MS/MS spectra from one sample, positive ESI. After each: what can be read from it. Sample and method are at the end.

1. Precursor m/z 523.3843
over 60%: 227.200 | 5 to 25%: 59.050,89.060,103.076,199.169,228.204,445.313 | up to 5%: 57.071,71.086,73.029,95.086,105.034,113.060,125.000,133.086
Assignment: [M+H]+ of C27H54O9; a weak lead is CCCCCCCCCCCC(=O)OCCOCCOCCOCCOCCOCCOCCOC or something close to it. RT 1398 s.
Candidates for C27H54O9 [M+H]+, with the chance of each: CCCCCCCCCCCC(=O)OCCOCCOCCOCCOCCOCCOCCOC: 39% | not listed: 61%
Annotated peaks: 59.050 = C3H7O+ | 89.060 = C4H9O2+ | 103.076 = C5H11O2+ | 199.169 = C12H23O2+ | 227.200 = C14H27O2+ | 445.313 = C24H45O7+ (C3H10O2 lost)

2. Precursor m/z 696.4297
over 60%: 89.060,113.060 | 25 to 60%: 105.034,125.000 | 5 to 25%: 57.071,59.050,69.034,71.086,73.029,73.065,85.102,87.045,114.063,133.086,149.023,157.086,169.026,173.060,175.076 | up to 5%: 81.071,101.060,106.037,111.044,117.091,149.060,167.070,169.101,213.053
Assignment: Fragments with one fitting formula: 89.060 C4H9O2+, 87.045 C4H7O2+, 85.102 C6H13+, 73.029 C3H5O2+, 71.086 C5H11+, 59.050 C3H7O+, 57.071 C4H9+. Often a marker: 89.060 (polyethylene glycol unit); isomers are possible. RT 1399 s.

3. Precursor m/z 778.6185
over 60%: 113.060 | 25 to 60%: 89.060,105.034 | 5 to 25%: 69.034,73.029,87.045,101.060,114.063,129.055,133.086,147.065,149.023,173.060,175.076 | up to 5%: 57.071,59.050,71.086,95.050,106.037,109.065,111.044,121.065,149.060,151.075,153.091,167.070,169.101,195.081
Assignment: Fragments with one fitting formula: 89.060 C4H9O2+, 87.045 C4H7O2+, 73.029 C3H5O2+. Often a marker: 89.060 (polyethylene glycol unit); isomers are possible. RT 1399 s.

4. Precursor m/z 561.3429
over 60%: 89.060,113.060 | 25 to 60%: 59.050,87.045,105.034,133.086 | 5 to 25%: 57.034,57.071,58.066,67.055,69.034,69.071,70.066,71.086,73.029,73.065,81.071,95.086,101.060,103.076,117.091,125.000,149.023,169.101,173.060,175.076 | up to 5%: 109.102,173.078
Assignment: Fragments with one fitting formula: 89.060 C4H9O2+, 87.045 C4H7O2+, 81.071 C6H9+, 73.029 C3H5O2+, 71.086 C5H11+, 70.066 C4H8N+, 69.071 C5H9+, 67.055 C5H7+, 59.050 C3H7O+, 58.066 C3H8N+, 57.071 C4H9+, 57.034 C3H5O+. Often a marker: 89.060 (polyethylene glycol unit); isomers are possible. RT 1397 s.

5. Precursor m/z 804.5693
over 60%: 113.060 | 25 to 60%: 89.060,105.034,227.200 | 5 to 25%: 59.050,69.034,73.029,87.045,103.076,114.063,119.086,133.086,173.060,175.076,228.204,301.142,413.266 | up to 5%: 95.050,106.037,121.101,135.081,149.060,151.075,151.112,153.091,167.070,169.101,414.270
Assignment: Tentative composition C39H82NO15+. RT 1399 s.
Candidates for C39H78O15 [M+NH4]+, with the chance of each: CCCCCCCCCCCC(=O)OCCOCCOCCOCCOCCOCCOCCOCCOCCOCCOCCOCCOCCOC: 27% | not listed: 73%
Annotated peaks: 59.050 = C3H7O+ | 69.034 = C4H5O+ | 73.029 = C3H5O2+ | 87.045 = C4H7O2+ | 89.060 = C4H9O2+ | 103.076 = C5H11O2+ | 105.034 = C7H5O+ | 113.060 = C6H9O2+ | 119.086 = C9H11+ | 169.101 = C13H13+ | 175.076 = C11H11O2+ | 227.200 = C14H27O2+ | 301.142 = C18H21O4+ | 413.266 = C26H37O4+

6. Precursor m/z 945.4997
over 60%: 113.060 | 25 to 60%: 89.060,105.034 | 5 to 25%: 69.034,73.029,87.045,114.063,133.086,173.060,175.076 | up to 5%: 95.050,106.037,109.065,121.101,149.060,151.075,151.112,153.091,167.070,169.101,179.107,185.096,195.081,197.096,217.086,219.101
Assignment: Fragments with one fitting formula: 89.060 C4H9O2+, 87.045 C4H7O2+, 73.029 C3H5O2+. Often a marker: 89.060 (polyethylene glycol unit); isomers are possible. RT 1399 s.

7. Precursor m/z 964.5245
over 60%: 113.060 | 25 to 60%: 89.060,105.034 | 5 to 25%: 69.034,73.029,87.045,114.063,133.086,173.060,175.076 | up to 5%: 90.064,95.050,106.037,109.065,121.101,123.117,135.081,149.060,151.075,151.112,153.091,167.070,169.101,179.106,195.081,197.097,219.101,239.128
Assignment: Fragments with one fitting formula: 89.060 C4H9O2+, 87.045 C4H7O2+, 73.029 C3H5O2+. Often a marker: 89.060 (polyethylene glycol unit); isomers are possible. RT 1398 s.

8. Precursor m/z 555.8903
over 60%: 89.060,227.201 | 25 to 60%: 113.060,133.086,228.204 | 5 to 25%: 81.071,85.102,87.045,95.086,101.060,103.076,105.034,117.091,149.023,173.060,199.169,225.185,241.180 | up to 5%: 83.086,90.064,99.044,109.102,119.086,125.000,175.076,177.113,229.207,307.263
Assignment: Fragments with one fitting formula: 89.060 C4H9O2+, 87.045 C4H7O2+, 85.102 C6H13+, 81.071 C6H9+. Often a marker: 89.060 (polyethylene glycol unit); isomers are possible. RT 1398 s.

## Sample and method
Organism or sample type: Theonella swinhoei
Acquired on: Q Exactive
Strain: yellow chemotype
Title: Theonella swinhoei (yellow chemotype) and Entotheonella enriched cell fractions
